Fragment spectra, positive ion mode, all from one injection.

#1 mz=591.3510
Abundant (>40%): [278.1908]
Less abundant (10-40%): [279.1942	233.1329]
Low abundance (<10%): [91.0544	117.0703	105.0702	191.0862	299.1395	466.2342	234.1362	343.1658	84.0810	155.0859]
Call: Low-mass fragments fit 117.0703 C9H9+, 105.0702 C8H9+, 91.0544 C7H7+. No formula scored well. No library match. RT 3.7 min.

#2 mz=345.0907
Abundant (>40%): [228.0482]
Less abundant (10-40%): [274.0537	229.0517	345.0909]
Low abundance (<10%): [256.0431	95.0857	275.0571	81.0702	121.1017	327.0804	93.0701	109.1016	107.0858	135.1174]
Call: C17H17N2O4S+; most likely C17H16N2O4S as [M+H]+. No structure assigned. This scan alone may not settle the call. Confidence 0.75. RT 3.8 min.
Fragment ions: 345.0909 C17H17N2O4S+ (precursor) | 274.0537 C14H12NO3S+ (C3H5NO lost) | 256.0431 C14H10NO2S+ (C3H7NO2 lost) | 228.0482 C13H10NOS+ (C4H7NO3 lost) | 95.0857 C7H11+

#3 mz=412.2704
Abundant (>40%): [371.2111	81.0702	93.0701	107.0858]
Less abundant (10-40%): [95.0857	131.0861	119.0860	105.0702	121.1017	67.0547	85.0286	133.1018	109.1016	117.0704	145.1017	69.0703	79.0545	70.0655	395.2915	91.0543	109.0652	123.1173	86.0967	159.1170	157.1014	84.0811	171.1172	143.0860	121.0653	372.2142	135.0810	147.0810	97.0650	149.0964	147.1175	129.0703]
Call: The ion is C22H38NO6+. Confidence 1.00. RT 3.7 min.
Fragment ions: 171.1172 C13H15+ | 159.1170 C12H15+ | 157.1014 C12H13+ | 149.0964 C10H13O+ | 147.1175 C11H15+ | 147.0810 C10H11O+ | 145.1017 C11H13+ | 143.0860 C11H11+ | 135.0810 C9H11O+ | 133.1018 C10H13+ | 131.0861 C10H11+ | 129.0703 C10H9+ | 123.1173 C9H15+ | 121.1017 C9H13+ | 121.0653 C8H9O+ | 119.0860 C9H11+ | 117.0704 C9H9+ | 109.1016 C8H13+ | 109.0652 C7H9O+ | 107.0858 C8H11+ | 105.0702 C8H9+ | 97.0650 C6H9O+ | 95.0857 C7H11+ | 93.0701 C7H9+ | 91.0543 C7H7+ | 85.0286 C4H5O2+ | 81.0702 C6H9+ | 79.0545 C6H7+ | 69.0703 C5H9+ | 67.0547 C5H7+

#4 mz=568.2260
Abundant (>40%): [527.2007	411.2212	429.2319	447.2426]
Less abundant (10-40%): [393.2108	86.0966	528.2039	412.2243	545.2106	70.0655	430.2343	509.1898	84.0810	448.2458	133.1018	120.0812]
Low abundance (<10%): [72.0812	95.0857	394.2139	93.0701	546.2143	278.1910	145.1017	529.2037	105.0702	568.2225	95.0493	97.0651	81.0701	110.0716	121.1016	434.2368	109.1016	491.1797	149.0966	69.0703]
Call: Low-mass fragments fit 145.1017 C11H13+, 133.1018 C10H13+, 120.0812 C8H10N+, 105.0702 C8H9+, 97.0651 C6H9O+, 95.0857 C7H11+, 95.0493 C6H7O+, 93.0701 C7H9+, 86.0966 C5H12N+, 84.0810 C5H10N+, 72.0812 C4H10N+, 70.0655 C4H8N+. No formula scored well. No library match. RT 3.7 min.

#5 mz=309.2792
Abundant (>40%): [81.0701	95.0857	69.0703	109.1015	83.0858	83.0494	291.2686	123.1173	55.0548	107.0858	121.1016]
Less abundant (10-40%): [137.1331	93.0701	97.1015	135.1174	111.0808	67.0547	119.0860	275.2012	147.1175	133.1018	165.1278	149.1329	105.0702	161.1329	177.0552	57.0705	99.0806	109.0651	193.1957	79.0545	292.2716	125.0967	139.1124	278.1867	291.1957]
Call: Neutral losses: H2O to 291.2686. Low-mass fragments fit 165.1278 C11H17O+, 149.1329 C11H17+, 139.1124 C9H15O+, 137.1331 C10H17+, 135.1174 C10H15+, 125.0967 C8H13O+, 123.1173 C9H15+, 121.1016 C9H13+, 111.0808 C7H11O+, 109.1015 C8H13+, 109.0651 C7H9O+, 107.0858 C8H11+, 105.0702 C8H9+, 99.0806 C6H11O+, 97.1015 C7H13+, 95.0857 C7H11+, 93.0701 C7H9+, 83.0858 C6H11+, 83.0494 C5H7O+, 81.0701 C6H9+, 79.0545 C6H7+, 69.0703 C5H9+, 67.0547 C5H7+, 57.0705 C4H9+, 55.0548 C4H7+. No formula scored well. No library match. RT 3.7 min.

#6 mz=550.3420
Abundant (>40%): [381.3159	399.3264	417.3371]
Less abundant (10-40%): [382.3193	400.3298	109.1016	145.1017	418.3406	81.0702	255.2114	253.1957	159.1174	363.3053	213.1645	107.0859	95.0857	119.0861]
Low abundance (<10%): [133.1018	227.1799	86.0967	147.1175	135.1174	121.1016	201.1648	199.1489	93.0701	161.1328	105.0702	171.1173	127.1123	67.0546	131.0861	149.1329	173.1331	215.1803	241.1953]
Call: C27H52NO8S+; most likely C27H48O8S as [M+NH4]+. No structure assigned. RT 3.8 min.

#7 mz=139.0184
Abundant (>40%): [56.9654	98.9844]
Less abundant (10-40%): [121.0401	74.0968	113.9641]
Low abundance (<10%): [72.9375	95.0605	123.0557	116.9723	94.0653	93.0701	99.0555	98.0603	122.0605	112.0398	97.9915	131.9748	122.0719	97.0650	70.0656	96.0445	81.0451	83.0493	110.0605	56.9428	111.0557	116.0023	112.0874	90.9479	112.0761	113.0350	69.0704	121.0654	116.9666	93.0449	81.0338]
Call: Reads as inorganic or metal-containing ion. This scan alone may not settle the call. Confidence 0.78. RT 3.8 min.

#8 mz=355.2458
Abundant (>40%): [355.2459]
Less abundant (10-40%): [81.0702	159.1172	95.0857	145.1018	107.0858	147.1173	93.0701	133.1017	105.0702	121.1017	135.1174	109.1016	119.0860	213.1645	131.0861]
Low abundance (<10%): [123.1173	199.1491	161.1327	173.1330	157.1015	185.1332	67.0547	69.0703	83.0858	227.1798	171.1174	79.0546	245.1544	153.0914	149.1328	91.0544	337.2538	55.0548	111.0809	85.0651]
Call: Low-mass fragments fit 173.1330 C13H17+, 171.1174 C13H15+, 161.1327 C12H17+, 159.1172 C12H15+, 157.1015 C12H13+, 149.1328 C11H17+, 147.1173 C11H15+, 145.1018 C11H13+, 135.1174 C10H15+, 133.1017 C10H13+, 131.0861 C10H11+, 123.1173 C9H15+, 121.1017 C9H13+, 119.0860 C9H11+, 111.0809 C7H11O+, 109.1016 C8H13+, 107.0858 C8H11+, 105.0702 C8H9+, 95.0857 C7H11+, 93.0701 C7H9+, 91.0544 C7H7+, 85.0651 C5H9O+, 83.0858 C6H11+, 81.0702 C6H9+, 79.0546 C6H7+, 69.0703 C5H9+, 67.0547 C5H7+, 55.0548 C4H7+. No formula scored well. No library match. RT 3.7 min.

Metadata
Organism: Mus musculus
Mass spectrometer: Q-Exactive
Study design: Fecal metabolomes of atherosclerosis-prone knockout mice on a high-fat diet were followed over time. Mice were exposed to intermittent hypoxia and hypercapnia (a model of sleep apnea) or room air to find gut metabolites predicting exposure.
Material: feces
Project: assorted dataset
Accession: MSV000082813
